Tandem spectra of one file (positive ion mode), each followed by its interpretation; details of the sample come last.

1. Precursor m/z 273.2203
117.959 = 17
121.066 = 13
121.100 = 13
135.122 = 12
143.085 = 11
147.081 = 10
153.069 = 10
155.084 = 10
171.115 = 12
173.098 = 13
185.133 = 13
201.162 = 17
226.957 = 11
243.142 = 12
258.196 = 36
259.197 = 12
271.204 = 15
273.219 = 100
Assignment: Ion formula probably C19H29O+. Retention 10.7 min.

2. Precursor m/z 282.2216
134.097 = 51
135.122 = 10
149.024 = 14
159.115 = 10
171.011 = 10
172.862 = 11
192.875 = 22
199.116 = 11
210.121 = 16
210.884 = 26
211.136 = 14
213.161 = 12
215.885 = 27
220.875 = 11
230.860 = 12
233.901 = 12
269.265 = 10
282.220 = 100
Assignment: Ion formula probably C20H28N+. Much of the strong signal is not assigned to this ion. Retention 11.7 min.

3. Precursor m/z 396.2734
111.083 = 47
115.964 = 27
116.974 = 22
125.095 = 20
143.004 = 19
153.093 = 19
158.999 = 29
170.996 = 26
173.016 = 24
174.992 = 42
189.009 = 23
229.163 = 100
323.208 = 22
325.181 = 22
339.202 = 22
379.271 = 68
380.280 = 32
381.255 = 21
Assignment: Ion formula probably C22H38NO5+. Much of the strong signal is not assigned to this ion. Retention 12.3 min.

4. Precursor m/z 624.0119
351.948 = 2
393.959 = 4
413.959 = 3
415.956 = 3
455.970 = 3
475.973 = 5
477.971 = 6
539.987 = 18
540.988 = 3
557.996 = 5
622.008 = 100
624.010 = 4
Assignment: Likely inorganic or metal-containing ion. Estimated probability 0.80. Retention 13.1 min.

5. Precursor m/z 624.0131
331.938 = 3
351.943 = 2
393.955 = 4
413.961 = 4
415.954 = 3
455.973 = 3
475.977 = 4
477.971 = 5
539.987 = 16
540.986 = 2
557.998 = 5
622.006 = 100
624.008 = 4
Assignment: Likely inorganic or metal-containing ion. Estimated probability 0.80. Retention 13.3 min.

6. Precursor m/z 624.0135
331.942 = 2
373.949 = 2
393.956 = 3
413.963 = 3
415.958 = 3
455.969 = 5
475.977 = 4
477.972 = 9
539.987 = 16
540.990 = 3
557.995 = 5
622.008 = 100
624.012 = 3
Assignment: Likely inorganic or metal-containing ion. Estimated probability 0.80. Retention 13.3 min.

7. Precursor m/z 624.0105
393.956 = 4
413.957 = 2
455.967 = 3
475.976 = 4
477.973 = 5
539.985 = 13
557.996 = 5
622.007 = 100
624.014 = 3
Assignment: Likely inorganic or metal-containing ion. Estimated probability 0.80. Retention 13.3 min.

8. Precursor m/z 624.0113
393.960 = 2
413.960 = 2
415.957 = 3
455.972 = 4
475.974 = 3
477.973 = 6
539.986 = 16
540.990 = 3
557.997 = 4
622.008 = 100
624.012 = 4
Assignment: Likely inorganic or metal-containing ion. Estimated probability 0.80. Retention 13.6 min.

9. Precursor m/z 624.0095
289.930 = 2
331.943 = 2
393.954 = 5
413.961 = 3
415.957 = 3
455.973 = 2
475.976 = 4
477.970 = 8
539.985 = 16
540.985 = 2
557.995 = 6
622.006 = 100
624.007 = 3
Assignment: Likely inorganic or metal-containing ion. Estimated probability 0.80. Retention 13.8 min.

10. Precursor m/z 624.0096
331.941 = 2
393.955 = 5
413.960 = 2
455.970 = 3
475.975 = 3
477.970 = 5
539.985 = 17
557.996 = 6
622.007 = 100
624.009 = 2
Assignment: Likely inorganic or metal-containing ion. Estimated probability 0.80. Retention 13.9 min.

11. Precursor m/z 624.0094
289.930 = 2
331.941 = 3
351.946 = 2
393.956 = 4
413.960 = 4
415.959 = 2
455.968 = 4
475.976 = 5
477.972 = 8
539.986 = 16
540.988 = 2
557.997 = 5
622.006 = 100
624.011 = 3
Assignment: Likely inorganic or metal-containing ion. Estimated probability 0.80. Retention 13.9 min.

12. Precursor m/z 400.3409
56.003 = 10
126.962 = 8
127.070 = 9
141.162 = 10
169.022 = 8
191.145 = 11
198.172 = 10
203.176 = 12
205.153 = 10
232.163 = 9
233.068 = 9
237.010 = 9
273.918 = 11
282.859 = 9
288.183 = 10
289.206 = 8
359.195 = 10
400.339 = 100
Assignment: Ion formula probably C23H46NO4+. Retention 14.2 min.

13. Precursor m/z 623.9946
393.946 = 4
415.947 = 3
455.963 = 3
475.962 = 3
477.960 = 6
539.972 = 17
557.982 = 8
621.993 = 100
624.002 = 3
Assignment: Likely inorganic or metal-containing ion. Estimated probability 0.80. Retention 14.4 min.

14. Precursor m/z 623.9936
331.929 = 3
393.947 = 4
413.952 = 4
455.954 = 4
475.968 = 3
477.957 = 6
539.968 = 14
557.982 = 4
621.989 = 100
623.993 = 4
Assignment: Likely inorganic or metal-containing ion. Estimated probability 0.80. Retention 14.4 min.

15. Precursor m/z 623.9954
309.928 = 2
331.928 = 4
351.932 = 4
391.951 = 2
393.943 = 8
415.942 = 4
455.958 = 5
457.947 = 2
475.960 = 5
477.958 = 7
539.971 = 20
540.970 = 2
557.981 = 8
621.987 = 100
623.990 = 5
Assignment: Likely inorganic or metal-containing ion. Estimated probability 0.80. Retention 14.6 min.

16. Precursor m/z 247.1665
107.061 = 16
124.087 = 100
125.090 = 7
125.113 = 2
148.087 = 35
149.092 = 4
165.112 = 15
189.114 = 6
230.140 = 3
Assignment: Ion formula probably C12H19N6+. Estimated probability 0.74. Retention 16.2 min.
Annotated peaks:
107.061 C6H7N2+
124.087 C6H10N3+
148.087 C8H10N3+ loss of C4H9N3
165.112 C8H13N4+ loss of C4H6N2
189.114 C10H13N4+ loss of C2H6N2

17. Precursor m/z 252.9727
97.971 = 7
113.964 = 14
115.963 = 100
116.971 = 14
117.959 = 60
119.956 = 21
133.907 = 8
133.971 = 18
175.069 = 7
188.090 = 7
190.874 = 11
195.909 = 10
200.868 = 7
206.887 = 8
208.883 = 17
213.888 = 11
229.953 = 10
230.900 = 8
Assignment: Likely inorganic or metal-containing ion. This scan alone may not settle the call. Estimated probability 0.78. Retention 16.4 min.

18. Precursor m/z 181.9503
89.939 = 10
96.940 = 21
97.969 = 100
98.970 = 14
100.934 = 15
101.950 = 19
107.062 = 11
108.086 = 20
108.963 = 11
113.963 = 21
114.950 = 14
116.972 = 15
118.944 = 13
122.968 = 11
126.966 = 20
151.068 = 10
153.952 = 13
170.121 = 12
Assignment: Likely inorganic or metal-containing ion. This scan alone may not settle the call. Estimated probability 0.78. Retention 16.5 min.

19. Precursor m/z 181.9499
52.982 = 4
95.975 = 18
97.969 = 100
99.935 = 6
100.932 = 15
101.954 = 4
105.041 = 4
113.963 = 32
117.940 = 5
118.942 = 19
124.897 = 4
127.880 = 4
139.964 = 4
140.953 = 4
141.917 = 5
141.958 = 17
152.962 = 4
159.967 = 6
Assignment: Likely inorganic or metal-containing ion. Estimated probability 0.80. Retention 16.6 min.

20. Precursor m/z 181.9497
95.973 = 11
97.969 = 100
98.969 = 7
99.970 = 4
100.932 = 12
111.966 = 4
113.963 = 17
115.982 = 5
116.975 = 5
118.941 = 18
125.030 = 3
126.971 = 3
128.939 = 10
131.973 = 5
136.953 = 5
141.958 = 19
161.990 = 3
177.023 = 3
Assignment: Likely inorganic or metal-containing ion. Estimated probability 0.80. Retention 16.8 min.

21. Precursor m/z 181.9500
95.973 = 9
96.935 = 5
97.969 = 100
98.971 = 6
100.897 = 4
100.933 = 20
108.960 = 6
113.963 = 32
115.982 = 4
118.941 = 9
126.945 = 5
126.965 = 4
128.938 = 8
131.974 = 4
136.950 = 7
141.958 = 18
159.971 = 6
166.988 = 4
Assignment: Likely inorganic or metal-containing ion. Estimated probability 0.80. Retention 16.9 min.

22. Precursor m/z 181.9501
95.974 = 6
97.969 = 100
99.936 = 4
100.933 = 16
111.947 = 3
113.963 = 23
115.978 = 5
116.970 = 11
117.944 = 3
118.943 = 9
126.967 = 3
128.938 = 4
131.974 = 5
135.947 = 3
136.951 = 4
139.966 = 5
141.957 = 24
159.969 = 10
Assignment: Likely inorganic or metal-containing ion. Estimated probability 0.80. Retention 17.0 min.

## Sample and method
Source: Homo sapiens
MS platform: maXis
Run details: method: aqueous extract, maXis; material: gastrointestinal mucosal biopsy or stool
Study: Human dataset
